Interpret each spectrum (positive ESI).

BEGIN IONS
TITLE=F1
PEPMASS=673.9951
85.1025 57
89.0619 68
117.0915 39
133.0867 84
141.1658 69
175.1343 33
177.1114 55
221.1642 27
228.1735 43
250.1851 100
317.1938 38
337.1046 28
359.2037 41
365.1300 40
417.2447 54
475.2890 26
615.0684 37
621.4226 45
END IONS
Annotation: Fragments with one fitting formula: 85.1025 C6H13+. tR 10.8 min.

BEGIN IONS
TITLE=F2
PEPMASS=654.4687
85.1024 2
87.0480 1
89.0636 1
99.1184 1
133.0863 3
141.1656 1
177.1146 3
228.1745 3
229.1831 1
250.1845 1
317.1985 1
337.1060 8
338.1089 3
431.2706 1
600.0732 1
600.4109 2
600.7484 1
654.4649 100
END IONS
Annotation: Fragments with one fitting formula: 99.1184 C7H15+, 85.1024 C6H13+. tR 10.8 min.

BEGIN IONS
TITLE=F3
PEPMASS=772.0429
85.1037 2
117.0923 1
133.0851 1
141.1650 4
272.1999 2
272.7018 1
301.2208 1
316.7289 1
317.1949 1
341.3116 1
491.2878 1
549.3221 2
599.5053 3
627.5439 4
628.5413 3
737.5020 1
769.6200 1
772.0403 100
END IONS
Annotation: Fragments with one fitting formula: 141.1650 C10H21+, 117.0923 C6H13O2+. tR 10.8 min.

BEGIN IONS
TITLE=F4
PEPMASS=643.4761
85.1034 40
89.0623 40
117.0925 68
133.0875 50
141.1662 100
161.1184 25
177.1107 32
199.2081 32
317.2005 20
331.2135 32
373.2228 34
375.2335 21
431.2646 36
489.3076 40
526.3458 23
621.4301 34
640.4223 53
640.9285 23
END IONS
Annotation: Fragments with one fitting formula: 117.0925 C6H13O2+. tR 10.9 min.

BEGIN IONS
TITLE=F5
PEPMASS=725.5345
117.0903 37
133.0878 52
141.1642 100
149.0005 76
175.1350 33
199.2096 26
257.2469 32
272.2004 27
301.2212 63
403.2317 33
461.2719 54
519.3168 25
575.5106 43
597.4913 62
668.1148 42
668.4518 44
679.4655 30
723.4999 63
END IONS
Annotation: Fragments with one fitting formula: 141.1642 C10H21+. tR 11.0 min.

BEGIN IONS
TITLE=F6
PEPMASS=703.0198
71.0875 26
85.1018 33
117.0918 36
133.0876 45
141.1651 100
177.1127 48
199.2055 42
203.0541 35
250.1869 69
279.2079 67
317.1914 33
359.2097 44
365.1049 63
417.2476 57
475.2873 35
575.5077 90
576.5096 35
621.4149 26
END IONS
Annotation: Fragments with one fitting formula: 141.1651 C10H21+, 85.1018 C6H13+. tR 11.0 min.

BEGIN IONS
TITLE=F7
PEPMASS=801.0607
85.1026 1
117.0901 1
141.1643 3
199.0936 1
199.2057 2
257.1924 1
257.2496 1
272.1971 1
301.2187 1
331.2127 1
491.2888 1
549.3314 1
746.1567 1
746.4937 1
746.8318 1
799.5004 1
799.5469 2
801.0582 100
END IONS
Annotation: Fragments with one fitting formula: 141.1643 C10H21+, 85.1026 C6H13+. tR 11.0 min.

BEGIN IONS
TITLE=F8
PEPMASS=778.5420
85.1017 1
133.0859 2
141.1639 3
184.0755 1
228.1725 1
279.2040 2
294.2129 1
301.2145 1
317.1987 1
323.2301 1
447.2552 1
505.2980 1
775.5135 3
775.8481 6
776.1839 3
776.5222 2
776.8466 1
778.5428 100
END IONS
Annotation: Fragments with one fitting formula: 141.1639 C10H21+, 85.1017 C6H13+. tR 11.1 min.

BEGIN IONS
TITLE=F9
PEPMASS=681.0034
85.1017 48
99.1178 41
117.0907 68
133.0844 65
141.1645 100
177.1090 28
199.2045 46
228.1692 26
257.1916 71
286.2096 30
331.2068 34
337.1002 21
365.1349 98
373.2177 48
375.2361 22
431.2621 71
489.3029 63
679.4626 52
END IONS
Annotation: Fragments with one fitting formula: 141.1645 C10H21+, 99.1178 C7H15+, 85.1017 C6H13+. tR 11.1 min.

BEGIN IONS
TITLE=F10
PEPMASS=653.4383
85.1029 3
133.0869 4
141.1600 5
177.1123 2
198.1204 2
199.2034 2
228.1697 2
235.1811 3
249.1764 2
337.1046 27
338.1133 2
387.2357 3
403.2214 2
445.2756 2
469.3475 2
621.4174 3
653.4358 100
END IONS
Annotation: Mass differences fit CH4O to 621.4174. Fragments with one fitting formula: 85.1029 C6H13+. tR 11.1 min.

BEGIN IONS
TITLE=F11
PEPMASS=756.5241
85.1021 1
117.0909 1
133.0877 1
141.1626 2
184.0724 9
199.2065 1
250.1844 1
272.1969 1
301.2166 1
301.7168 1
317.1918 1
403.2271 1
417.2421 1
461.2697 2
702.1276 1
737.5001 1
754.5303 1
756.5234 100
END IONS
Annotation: Fragments with one fitting formula: 141.1626 C10H21+, 85.1021 C6H13+. tR 11.1 min.

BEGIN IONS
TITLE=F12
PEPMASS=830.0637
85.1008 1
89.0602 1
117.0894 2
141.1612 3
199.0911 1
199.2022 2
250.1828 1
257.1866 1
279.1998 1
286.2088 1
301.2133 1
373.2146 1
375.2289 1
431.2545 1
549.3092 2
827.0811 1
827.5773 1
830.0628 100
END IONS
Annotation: Fragments with one fitting formula: 89.0602 C4H9O2+, 85.1008 C6H13+. tR 11.3 min.

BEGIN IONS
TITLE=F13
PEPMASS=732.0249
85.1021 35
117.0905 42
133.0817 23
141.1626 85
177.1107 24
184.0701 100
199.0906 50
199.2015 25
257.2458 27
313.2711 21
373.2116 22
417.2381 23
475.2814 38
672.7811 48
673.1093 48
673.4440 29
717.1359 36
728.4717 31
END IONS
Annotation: Fragments with one fitting formula: 141.1626 C10H21+, 85.1021 C6H13+. tR 11.3 min.

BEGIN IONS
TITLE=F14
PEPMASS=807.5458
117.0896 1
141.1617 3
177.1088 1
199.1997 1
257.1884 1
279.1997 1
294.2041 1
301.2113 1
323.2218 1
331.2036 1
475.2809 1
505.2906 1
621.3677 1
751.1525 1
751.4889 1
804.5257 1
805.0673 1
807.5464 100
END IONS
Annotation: Mass differences fit C4H8 to 751.4889. tR 11.3 min.

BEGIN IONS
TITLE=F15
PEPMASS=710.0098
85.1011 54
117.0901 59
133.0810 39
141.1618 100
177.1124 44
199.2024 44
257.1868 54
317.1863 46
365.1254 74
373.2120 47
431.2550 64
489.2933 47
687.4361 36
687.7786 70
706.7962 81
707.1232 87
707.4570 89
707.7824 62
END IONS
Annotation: Fragments with one fitting formula: 85.1011 C6H13+. tR 11.3 min.

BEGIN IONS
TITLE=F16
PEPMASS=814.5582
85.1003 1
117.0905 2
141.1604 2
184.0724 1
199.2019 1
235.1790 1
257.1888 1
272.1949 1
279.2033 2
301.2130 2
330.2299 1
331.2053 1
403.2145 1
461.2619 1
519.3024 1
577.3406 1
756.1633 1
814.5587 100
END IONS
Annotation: A weak lead: PS 36:0, C42H82NO10P, [M+Na]+. Confidence 0.56. tR 11.6 min.
Assigned peaks: 85.1003 = C6H13+ | 117.0905 = C6H13O2+ | 301.2130 = C18H30NaO2+ | 461.2619 = C21H43NaO7P+ | 814.5587 = precursor

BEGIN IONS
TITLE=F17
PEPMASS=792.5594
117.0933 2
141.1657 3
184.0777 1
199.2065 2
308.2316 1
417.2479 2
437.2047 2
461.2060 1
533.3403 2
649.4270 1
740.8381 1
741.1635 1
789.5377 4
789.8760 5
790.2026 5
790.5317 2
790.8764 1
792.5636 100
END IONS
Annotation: The ion is C45H79NO8P+. A better scan would help confirm this. tR 11.8 min.

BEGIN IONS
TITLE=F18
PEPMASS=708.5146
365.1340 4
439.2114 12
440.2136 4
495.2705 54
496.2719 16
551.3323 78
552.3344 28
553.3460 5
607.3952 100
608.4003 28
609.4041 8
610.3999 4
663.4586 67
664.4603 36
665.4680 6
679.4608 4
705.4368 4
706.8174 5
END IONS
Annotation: Candidate ion formulas, none certain: C37H75NO9P+ 0.17. Mass differences fit C2H7N to 663.4586. tR 11.8 min.

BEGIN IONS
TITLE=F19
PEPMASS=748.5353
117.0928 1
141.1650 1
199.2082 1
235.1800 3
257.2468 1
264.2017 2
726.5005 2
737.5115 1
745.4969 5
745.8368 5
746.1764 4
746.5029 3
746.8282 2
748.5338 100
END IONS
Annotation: Fragments with one fitting formula: 141.1650 C10H21+, 117.0928 C6H13O2+. tR 11.9 min.

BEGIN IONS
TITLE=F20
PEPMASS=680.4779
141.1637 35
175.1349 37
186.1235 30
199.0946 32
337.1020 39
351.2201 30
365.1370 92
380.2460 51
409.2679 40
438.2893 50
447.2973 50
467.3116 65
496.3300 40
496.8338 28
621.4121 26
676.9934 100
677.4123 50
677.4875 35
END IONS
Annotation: Best ion formula, uncertain: C42H67NO4P+. A better scan would help confirm this. tR 12.0 min.

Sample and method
Source given for the study: food metagenome
Mass spectrometer: maXis
Preparation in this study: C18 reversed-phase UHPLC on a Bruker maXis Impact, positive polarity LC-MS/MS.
Setting: food
Material: home made stuffed peppers (cumin, salt, pepper, creamcheese, chedar cheese, mozerella cheese, bacon, jalipino peppers)
Method: maXis Impact C18 RP-UHPLC positive mode
Title: GFOP CMI workshop test data
Accession: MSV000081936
